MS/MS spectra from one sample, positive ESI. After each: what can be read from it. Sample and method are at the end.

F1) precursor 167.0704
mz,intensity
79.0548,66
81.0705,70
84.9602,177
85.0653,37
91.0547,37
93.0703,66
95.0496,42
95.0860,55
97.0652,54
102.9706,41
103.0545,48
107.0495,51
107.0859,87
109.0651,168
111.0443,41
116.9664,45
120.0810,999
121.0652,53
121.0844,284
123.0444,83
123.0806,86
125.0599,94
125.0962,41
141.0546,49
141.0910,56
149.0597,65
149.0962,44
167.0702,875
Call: Fragments with one fitting formula: 125.0599 C7H9O2+, 123.0444 C7H7O2+, 121.0652 C8H9O+, 109.0651 C7H9O+, 107.0859 C8H11+, 107.0495 C7H7O+, 97.0652 C6H9O+, 95.0860 C7H11+, 93.0703 C7H9+, 81.0705 C6H9+, 79.0548 C6H7+. No confident formula. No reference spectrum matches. Eluted at 0.8 min.

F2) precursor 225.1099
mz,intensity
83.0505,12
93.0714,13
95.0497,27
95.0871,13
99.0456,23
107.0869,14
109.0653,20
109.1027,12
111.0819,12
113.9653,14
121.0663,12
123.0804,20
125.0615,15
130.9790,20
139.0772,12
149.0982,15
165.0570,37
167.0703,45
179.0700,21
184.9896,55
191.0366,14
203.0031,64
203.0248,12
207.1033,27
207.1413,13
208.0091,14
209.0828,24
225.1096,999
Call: Best ion formula, uncertain: C10H18NaO4+. A better scan would help confirm this. Eluted at 0.8 min.

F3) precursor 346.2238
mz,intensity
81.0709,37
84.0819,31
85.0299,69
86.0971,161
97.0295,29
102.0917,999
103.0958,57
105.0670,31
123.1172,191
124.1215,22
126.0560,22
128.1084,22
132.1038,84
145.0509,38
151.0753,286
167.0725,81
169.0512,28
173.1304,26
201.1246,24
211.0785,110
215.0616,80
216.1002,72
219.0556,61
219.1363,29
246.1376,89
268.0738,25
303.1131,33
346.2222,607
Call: C17H32NO6+; most likely C17H31NO6 as [M+H]+. No structure assigned. A better scan would help confirm this. Estimated probability 0.79. Eluted at 0.7 min.
Candidates for C17H31NO6 [M+H]+, with the chance of each: CC1(C)CC(OC(=O)CCC(=O)OCCO)CC(C)(C)N1CCO (in silico) 0.11; CC1(C)CC(OCCOC(=O)CCC(=O)O)CC(C)(C)N1CCO (in silico) 0.04; not listed 0.85
Peak assignments: 86.0971 C5H12N+; 102.0917 C5H12NO+; 123.1172 C9H15+; 151.0753 C9H11O2+; 346.2222 precursor

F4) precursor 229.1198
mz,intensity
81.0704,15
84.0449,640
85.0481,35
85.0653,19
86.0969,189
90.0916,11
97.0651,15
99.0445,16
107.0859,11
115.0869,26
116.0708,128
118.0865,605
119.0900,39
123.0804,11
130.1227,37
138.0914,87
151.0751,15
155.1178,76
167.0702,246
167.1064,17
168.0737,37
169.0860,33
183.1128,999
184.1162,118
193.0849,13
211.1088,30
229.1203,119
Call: Fragments with one fitting formula: 138.0914 C8H12NO+, 118.0865 C5H12NO2+, 116.0708 C5H10NO2+, 86.0969 C5H12N+, 84.0449 C4H6NO+. Possible markers: 86.0969 (leucine or isoleucine immonium), 84.0449 (glutamate or glutamine fragment). No confident formula. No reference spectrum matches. Eluted at 0.8 min.

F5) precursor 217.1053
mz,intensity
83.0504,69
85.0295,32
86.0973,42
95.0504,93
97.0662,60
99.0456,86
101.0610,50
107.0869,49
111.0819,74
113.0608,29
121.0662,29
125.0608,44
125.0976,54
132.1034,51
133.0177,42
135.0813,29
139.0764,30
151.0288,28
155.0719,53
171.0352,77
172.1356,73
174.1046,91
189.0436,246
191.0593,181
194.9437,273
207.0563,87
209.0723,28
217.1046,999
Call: Fragments with one fitting formula: 86.0973 C5H12N+. Possible markers: 86.0973 (leucine or isoleucine immonium). No confident formula. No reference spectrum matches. Eluted at 0.8 min.

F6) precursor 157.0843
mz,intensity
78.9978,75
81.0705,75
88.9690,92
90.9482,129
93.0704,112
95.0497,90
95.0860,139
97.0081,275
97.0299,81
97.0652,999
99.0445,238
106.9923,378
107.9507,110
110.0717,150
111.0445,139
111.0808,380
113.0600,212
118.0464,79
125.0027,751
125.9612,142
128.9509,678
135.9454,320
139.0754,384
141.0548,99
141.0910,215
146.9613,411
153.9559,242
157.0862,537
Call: Fragments with one fitting formula: 141.0548 C7H9O3+, 113.0600 C6H9O2+, 111.0808 C7H11O+, 111.0445 C6H7O2+, 99.0445 C5H7O2+. No confident formula. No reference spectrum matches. Eluted at 0.8 min.

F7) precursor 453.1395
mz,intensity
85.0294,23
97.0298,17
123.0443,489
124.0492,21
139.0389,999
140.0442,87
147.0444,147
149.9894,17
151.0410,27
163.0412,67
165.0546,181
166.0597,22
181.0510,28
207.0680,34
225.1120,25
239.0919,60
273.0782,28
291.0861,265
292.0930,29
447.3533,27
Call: Tentatively Catechin 7-O-glucopyranoside, OCC1OC(Oc2cc(O)c3c(c2)OC(c2ccc(O)c(O)c2)C(O)C3)C(O)C(O)C1O or a related isomer (C21H24O11, [M+H]+). Likely class: Flavonoids. Estimated probability 0.50. Eluted at 0.8 min.
Candidates for C21H24O11 [M+H]+, with the chance of each: Catechin 7-O-glucopyranoside, OCC1OC(Oc2cc(O)c3c(c2)OC(c2ccc(O)c(O)c2)C(O)C3)C(O)C(O)C1O 0.50; Catechin-5-O-glucoside, OCC1OC(Oc2cc(O)cc3c2CC(O)C(c2ccc(O)c(O)c2)O3)C(O)C(O)C1O 0.17; Catechin 4'-O-glucopyranoside, OCC1OC(Oc2ccc(C3Oc4cc(O)cc(O)c4CC3O)cc2O)C(O)C(O)C1O 0.07; Catechin 3'-glucoside, OCC1OC(Oc2cc(C3Oc4cc(O)cc(O)c4CC3O)ccc2O)C(O)C(O)C1O 0.05; not listed 0.21
Peak assignments: 123.0443 C7H7O2+; 139.0389 C7H7O3+; 147.0444 C9H7O2+; 165.0546 C9H9O3+; 239.0919 C12H15O5+; 291.0861 C15H15O6+

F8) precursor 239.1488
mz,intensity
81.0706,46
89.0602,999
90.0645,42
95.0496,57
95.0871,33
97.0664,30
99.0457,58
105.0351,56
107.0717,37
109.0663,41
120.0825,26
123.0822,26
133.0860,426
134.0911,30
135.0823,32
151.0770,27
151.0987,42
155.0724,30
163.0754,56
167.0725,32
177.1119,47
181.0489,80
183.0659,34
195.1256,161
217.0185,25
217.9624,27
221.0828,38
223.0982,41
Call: Tentatively pentaethylene glycol, OCCOCCOCCOCCOCCO or a related isomer (C10H22O6, [M+H]+). A better scan would help confirm this. Estimated probability 0.54. Eluted at 0.8 min.
Candidates for C10H22O6 [M+H]+, with the chance of each: pentaethylene glycol, OCCOCCOCCOCCOCCO 0.46; not listed 0.54
Peak assignments: 81.0706 C6H9+; 89.0602 C4H9O2+; 95.0496 C6H7O+; 133.0860 C6H13O3+; 177.1119 C8H17O4+ (loss of C2H6O2)

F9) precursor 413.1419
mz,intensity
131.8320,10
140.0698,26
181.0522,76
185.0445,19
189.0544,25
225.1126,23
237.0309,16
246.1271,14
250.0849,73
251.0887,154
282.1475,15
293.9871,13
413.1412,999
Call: C17H26NaO10+; most likely C17H26O10 as [M+Na]+. No structure assigned. A better scan would help confirm this. Estimated probability 0.92. Eluted at 0.8 min.
Candidates for C17H26O10 [M+Na]+, with the chance of each: COc1cc(CC(O)CO)cc(OC)c1OC1OC(CO)C(O)C(O)C1O 0.43; not listed 0.57
Peak assignments: 185.0445 C8H9O5+; 189.0544 C11H9O3+; 225.1126 C12H17O4+; 251.0887 C11H16NaO5+; 413.1412 precursor

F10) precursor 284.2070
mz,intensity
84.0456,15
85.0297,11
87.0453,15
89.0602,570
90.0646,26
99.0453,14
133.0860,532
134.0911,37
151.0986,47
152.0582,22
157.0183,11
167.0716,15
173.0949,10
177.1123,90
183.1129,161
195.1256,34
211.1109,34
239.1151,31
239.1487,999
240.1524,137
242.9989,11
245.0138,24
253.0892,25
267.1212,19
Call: Best ion formula, uncertain: C12H30NO6+. The call may need more than this one scan. Estimated probability 0.68. Eluted at 0.8 min.
Peak assignments: 89.0602 C4H9O2+; 133.0860 C6H13O3+; 239.1487 C10H23O6+ (loss of C2H7N)

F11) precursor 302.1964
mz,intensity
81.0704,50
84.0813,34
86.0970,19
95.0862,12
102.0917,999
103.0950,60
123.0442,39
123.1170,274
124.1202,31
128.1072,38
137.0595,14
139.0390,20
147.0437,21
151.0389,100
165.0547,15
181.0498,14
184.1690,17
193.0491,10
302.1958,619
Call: Likely CC1(C)CC(OC(=O)CCC(=O)O)CC(C)(C)N1CCO (C15H27NO5, [M+H]+). Estimated probability 0.71. Eluted at 0.8 min.
Candidates for C15H27NO5 [M+H]+, with the chance of each: CC1(C)CC(OC(=O)CCC(=O)O)CC(C)(C)N1CCO 0.71; not listed 0.29
Peak assignments: 81.0704 C6H9+; 102.0917 C5H12NO+; 123.1170 C9H15+; 151.0389 C8H7O3+; 302.1958 precursor

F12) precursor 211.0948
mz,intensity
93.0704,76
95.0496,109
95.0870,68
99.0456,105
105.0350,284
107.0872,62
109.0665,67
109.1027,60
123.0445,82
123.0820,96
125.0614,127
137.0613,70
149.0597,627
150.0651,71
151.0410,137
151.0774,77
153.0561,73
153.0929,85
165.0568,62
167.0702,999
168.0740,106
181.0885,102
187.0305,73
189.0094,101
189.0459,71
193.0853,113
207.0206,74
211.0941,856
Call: Best ion formula, uncertain: C9H16NaO4+. The call may need more than this one scan. Eluted at 0.8 min.

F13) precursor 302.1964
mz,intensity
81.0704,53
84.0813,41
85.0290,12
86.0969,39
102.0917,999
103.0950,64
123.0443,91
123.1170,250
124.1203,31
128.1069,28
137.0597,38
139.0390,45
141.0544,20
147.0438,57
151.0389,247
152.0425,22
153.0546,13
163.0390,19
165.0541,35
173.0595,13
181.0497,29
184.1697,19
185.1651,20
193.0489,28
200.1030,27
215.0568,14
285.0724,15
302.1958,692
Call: Likely CC1(C)CC(OC(=O)CCC(=O)O)CC(C)(C)N1CCO (C15H27NO5, [M+H]+). Estimated probability 0.71. Eluted at 0.7 min.
Candidates for C15H27NO5 [M+H]+, with the chance of each: CC1(C)CC(OC(=O)CCC(=O)O)CC(C)(C)N1CCO 0.71; not listed 0.29
Peak assignments: 81.0704 C6H9+; 84.0813 C5H10N+ tetrahydropyridinium (piperidine type); 102.0917 C5H12NO+; 123.0443 C7H7O2+; 123.1170 C9H15+; 139.0390 C7H7O3+; 147.0438 C9H7O2+; 151.0389 C8H7O3+; 302.1958 precursor

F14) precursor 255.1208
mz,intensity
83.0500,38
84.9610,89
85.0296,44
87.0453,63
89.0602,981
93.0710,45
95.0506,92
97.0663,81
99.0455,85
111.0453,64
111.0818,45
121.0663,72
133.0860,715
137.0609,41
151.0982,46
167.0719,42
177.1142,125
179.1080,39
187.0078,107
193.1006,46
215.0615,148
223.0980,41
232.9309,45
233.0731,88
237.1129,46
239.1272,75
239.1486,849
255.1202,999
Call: Fragments with one fitting formula: 133.0860 C6H13O3+, 89.0602 C4H9O2+. Possible markers: 133.0860 (polyethylene glycol unit), 89.0602 (polyethylene glycol unit). No confident formula. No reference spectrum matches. Eluted at 0.8 min.

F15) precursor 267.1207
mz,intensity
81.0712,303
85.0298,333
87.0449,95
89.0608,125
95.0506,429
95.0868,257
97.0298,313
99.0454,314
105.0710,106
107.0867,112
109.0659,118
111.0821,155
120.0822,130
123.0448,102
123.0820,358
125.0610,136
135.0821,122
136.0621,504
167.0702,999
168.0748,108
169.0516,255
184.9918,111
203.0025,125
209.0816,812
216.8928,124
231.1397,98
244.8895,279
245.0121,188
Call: Fragments with one fitting formula: 136.0621 C5H6N5+, 87.0449 C4H7O2+. Possible markers: 136.0621 (protonated adenine). No confident formula. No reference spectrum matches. Eluted at 0.7 min.

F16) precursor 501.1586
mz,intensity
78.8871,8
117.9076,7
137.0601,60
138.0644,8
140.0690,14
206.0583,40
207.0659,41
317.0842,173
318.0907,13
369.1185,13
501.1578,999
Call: Tentatively COc1cc(OC)c(OC2OC(COC3OCC(O)(CO)C3O)C(O)C(O)C2O)c(OC)c1 or a related isomer (C20H30O13, [M+Na]+). Estimated probability 0.51. Eluted at 0.8 min.
Peak assignments: 137.0601 C8H9O2+; 206.0583 C11H10O4+•; 207.0659 C11H11O4+; 317.0842 C11H18NaO9+; 369.1185 C17H21O9+; 501.1578 precursor

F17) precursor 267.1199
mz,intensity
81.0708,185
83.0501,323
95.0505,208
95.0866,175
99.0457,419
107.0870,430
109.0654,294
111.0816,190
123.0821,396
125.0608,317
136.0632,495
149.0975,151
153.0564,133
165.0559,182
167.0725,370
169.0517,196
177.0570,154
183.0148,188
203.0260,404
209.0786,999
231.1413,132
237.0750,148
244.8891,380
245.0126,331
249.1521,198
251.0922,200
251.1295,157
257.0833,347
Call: Fragments with one fitting formula: 109.0654 C7H9O+. No confident formula. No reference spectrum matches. Eluted at 0.9 min.

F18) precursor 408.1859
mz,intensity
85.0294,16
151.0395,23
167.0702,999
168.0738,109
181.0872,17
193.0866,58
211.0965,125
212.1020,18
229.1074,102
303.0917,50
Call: Tentatively COc1cc(CC(O)CO)cc(OC)c1OC1OC(CO)C(O)C(O)C1O or a related isomer (C17H26O10, [M+NH4]+). Estimated probability 0.53. Eluted at 0.8 min.
Candidates for C17H26O10 [M+NH4]+, with the chance of each: COc1cc(CC(O)CO)cc(OC)c1OC1OC(CO)C(O)C(O)C1O 0.53; Todatriol glucoside, COc1cc(CC(O)COC2OC(CO)C(O)C(O)C2O)cc(O)c1OC 0.10; COc1cc(CC(O)COC2OC(CO)C(O)C(O)C2O)cc(OC)c1O 0.06; not listed 0.31
Peak assignments: 167.0702 C9H11O3+; 193.0866 C11H13O3+; 211.0965 C11H15O4+; 229.1074 C11H17O5+

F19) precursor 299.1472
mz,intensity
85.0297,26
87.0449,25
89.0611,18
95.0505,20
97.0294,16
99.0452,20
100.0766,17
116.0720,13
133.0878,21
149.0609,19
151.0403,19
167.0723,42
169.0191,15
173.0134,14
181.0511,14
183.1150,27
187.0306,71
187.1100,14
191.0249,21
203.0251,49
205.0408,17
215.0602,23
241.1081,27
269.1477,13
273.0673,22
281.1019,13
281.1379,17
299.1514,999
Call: Mass differences fit H2O to 281.1379. Fragments with one fitting formula: 87.0449 C4H7O2+. No confident formula. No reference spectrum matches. Eluted at 0.8 min.

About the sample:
Source: Homo sapiens
Acquired on: Q Exactive
Preparation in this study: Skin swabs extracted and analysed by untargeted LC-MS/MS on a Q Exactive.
Run details: material: skin swab
Project: MS Person Group 2
